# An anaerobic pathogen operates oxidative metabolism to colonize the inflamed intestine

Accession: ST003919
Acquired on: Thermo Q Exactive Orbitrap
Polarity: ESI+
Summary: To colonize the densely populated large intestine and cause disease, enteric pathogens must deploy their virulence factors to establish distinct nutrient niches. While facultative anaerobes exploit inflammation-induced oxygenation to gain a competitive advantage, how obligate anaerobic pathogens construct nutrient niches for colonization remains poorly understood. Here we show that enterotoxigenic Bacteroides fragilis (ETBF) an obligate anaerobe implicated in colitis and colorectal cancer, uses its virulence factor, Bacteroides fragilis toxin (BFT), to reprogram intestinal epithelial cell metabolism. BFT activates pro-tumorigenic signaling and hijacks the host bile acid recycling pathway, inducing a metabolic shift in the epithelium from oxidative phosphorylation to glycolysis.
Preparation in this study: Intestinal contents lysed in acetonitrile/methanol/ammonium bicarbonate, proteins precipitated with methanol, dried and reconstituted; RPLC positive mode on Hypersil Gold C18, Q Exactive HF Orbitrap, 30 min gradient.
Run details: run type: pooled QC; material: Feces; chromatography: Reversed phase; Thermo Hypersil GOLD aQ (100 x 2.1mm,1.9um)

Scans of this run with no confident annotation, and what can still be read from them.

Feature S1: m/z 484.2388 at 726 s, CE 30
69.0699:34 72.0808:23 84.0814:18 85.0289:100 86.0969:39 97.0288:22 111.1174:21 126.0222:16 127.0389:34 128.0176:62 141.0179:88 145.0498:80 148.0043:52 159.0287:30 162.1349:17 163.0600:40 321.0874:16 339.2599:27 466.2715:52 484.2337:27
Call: Best ion formula, uncertain: C20H38NO12+. (p = 0.79).
Peak formulas, by exact mass: 484.2337: C20H38NO12+ (precursor) | 163.0600: C6H11O5+ | 159.0287: C6H7O5+ | 145.0498: C6H9O4+ | 141.0179: C6H5O4+ | 127.0389: C6H7O3+ | 111.1174: C8H15+ | 97.0288: C5H5O2+ | 86.0969: C5H12N+ | 85.0289: C4H5O2+ | 84.0814: C5H10N+ | 72.0808: C4H10N+ | 69.0699: C5H9+

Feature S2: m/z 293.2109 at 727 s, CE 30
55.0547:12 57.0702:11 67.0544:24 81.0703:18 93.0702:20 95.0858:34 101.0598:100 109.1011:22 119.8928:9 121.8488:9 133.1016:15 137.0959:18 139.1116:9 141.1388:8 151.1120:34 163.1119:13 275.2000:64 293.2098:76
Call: Best ion formula, uncertain: C18H29O3+. This spectrum alone may not be enough to confirm it. (p = 0.72).
Peak formulas, by exact mass: 293.2098: C18H29O3+ (precursor) | 275.2000: C18H27O2+ loss of H2O | 163.1119: C11H15O+ loss of C7H14O2 | 151.1120: C10H15O+ loss of C8H14O2 | 139.1116: C9H15O+ loss of C9H14O2 | 137.0959: C9H13O+ loss of C9H16O2 | 133.1016: C10H13+ loss of C8H16O3 | 109.1011: C8H13+ loss of C10H16O3 | 101.0598: C5H9O2+ loss of C13H20O | 95.0858: C7H11+ loss of C11H18O3 | 93.0702: C7H9+ | 81.0703: C6H9+ | 67.0544: C5H7+ | 57.0702: C4H9+ | 55.0547: C4H7+

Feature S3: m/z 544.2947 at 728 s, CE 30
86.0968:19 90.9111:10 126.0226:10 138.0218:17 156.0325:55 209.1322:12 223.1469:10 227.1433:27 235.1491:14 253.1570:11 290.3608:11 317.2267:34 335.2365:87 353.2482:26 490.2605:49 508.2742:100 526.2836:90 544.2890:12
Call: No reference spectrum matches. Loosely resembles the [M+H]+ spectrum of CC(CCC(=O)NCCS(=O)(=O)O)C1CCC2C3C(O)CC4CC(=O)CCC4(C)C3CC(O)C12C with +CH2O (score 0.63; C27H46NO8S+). No formula scored well. Precursor loses H2O to 526.2836, 2 H2O to 508.2742. By mass alone: 86.0968 C5H12N+. Often a marker: 86.0968 (leucine or isoleucine immonium); isomers are possible.

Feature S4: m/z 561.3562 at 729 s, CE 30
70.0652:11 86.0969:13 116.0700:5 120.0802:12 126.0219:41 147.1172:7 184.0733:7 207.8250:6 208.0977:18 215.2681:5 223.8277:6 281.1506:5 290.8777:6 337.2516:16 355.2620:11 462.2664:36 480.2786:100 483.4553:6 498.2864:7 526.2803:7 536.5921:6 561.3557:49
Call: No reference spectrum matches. No formula scored well. By mass alone: 147.1172 C11H15+, 86.0969 C5H12N+, 70.0652 C4H8N+.

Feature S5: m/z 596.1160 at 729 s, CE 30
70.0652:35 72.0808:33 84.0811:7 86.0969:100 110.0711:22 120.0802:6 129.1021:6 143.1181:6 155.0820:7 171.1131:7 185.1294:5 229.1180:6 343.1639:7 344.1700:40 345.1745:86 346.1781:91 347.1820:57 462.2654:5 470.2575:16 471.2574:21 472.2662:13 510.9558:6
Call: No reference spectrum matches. No formula scored well. By mass alone: 171.1131 C8H15N2O2+, 155.0820 C7H11N2O2+, 143.1181 C7H15N2O+, 129.1021 C6H13N2O+, 110.0711 C5H8N3+, 86.0969 C5H12N+, 84.0811 C5H10N+, 72.0808 C4H10N+, 70.0652 C4H8N+. Often a marker: 110.0711 (histidine immonium), 86.0969 (leucine or isoleucine immonium), 70.0652 (proline immonium); isomers are possible. The spectrum may be mixed.

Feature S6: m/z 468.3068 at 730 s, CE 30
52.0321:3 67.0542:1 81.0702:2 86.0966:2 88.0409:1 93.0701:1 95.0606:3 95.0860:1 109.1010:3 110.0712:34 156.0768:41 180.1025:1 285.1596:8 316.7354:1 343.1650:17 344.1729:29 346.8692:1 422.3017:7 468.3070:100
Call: Best ion formula, uncertain: C24H42N3O6+. This scan alone may not settle the call. (p = 0.69).
Peak formulas, by exact mass: 468.3070: C24H42N3O6+ (precursor) | 422.3017: C23H40N3O4+ loss of CH2O2 | 156.0768: C6H10N3O2+ | 110.0712: C5H8N3+ | 109.1010: C8H13+ | 95.0606: C5H7N2+ | 86.0966: C5H12N+ | 81.0702: C6H9+

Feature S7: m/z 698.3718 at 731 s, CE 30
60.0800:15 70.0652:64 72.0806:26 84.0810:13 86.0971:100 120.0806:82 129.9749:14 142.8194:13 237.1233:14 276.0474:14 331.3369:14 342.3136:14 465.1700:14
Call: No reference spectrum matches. No formula scored well. By mass alone: 120.0806 C8H10N+, 84.0810 C5H10N+, 72.0806 C4H10N+, 70.0652 C4H8N+. Often a marker: 120.0806 (phenylalanine immonium), 70.0652 (proline immonium); isomers are possible.

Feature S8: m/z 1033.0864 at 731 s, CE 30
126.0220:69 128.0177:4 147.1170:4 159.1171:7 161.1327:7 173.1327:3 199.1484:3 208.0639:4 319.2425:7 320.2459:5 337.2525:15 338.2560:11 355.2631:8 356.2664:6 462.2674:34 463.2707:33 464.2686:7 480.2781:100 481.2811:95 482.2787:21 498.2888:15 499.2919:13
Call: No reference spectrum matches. No formula scored well. By mass alone: 161.1327 C12H17+, 159.1171 C12H15+.

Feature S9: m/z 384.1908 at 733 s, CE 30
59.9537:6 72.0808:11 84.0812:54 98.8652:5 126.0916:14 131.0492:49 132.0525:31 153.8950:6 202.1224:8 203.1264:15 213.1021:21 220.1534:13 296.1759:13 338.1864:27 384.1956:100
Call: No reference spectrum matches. No formula scored well. Precursor loses CH2O2 to 338.1864. By mass alone: 126.0916 C7H12NO+, 84.0812 C5H10N+, 72.0808 C4H10N+. Often a marker: 84.0812 (lysine or pipecolate immonium); isomers are possible.

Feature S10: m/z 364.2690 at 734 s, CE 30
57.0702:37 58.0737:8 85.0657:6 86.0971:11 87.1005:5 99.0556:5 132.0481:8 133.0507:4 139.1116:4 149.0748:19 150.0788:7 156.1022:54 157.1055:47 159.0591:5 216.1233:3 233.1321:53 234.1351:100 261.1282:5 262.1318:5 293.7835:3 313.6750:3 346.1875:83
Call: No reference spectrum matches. No formula scored well. By mass alone: 156.1022 C8H14NO2+, 57.0702 C4H9+. The spectrum may be mixed.

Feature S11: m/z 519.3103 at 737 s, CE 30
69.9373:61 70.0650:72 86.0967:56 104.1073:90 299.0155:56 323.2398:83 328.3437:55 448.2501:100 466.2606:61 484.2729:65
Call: Likely CC(CC(=O)NCCS(=O)(=O)O)C1CCC2C3C(O)CC4CC(O)CCC4(C)C3CC(O)C12C or a close isomer (C25H43NO7S, [M+NH4]+). (p = 0.74).
Structure candidates for C25H43NO7S [M+NH4]+, most likely first: CC(CC(=O)NCCS(=O)(=O)O)C1CCC2C3C(O)CC4CC(O)CCC4(C)C3CC(O)C12C (0.31) | CC12CCC(O)CC1CC(O)C1C2CC(O)C2(C)C(CCCC(=O)NCCS(=O)(=O)O)CCC12 (0.12) | other (0.57)
Peak formulas, by exact mass: 484.2729: C25H42NO6S+ loss of H2O + NH3 | 323.2398: C20H35OS+ loss of C5H12N2O6 | 104.1073: C5H14NO+ | 86.0967: C5H12N+ | 70.0650: C4H8N+

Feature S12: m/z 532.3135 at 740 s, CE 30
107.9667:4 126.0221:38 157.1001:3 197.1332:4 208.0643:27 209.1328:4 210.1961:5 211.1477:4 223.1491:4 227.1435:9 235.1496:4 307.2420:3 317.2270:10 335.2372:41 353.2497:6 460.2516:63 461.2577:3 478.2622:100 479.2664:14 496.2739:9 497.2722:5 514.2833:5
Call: Ion C26H47N2O7S+, likely [M+NH4]+ of C26H43NO7S; structure open. Class: Steroids and steroid derivatives. The selected precursor is its M+1 isotope peak. (p = 0.91) The spectrum may be mixed.

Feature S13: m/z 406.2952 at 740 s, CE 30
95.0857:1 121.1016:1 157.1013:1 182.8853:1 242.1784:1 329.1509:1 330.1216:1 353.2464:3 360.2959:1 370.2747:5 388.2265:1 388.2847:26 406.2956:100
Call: Ion C24H40NO4+, likely [M+H]+ of C24H39NO4; structure open. (p = 0.84).
Structure candidates for C24H39NO4 [M+H]+, most likely first: CC(CCC(=O)O)C1CCC2C3NC(=O)CC4CC(O)CCC4(C)C3CCC12C (0.14) | CC(CCC(=O)O)C1CCC2C3C(=NO)CC4CC(O)CCC4(C)C3CCC12C (0.10) | CC(CCC(=O)O)C1CCC2C3CCC4CC(O)CCC4(C)C3CC(=O)NC12C (0.04) | other (0.72)
Peak formulas, by exact mass: 406.2956: C24H40NO4+ (precursor) | 388.2847: C24H38NO3+ loss of H2O | 370.2747: C24H36NO2+ loss of 2 H2O | 157.1013: C12H13+ | 121.1016: C9H13+ | 95.0857: C7H11+

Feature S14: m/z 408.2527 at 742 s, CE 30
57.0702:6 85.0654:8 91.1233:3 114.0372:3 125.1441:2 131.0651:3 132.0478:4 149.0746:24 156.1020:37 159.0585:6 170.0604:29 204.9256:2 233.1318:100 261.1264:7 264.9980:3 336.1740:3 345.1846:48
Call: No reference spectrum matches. Tentative formulas, best first: C18H38N3O5S+ (83% of fragment height). If right, neutral C18H37N3O5S, [M+H]+. If C18H38N3O5S+: fragments: 345.1846 C16H29N2O4S+, 261.1264 C11H21N2O3S+, 233.1318 C10H21N2O2S+, 159.0585 C6H11N2OS+, 156.1020 C8H14NO2+, 149.0746 C5H13N2OS+, 85.0654 C5H9O+, 57.0702 C4H9+.

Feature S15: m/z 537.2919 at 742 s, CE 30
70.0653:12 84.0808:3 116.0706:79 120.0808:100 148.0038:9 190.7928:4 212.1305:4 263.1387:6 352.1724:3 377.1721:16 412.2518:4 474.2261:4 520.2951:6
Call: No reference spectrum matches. No formula scored well. By mass alone: 120.0808 C8H10N+, 116.0706 C5H10NO2+, 70.0653 C4H8N+. Often a marker: 120.0808 (phenylalanine immonium); isomers are possible.
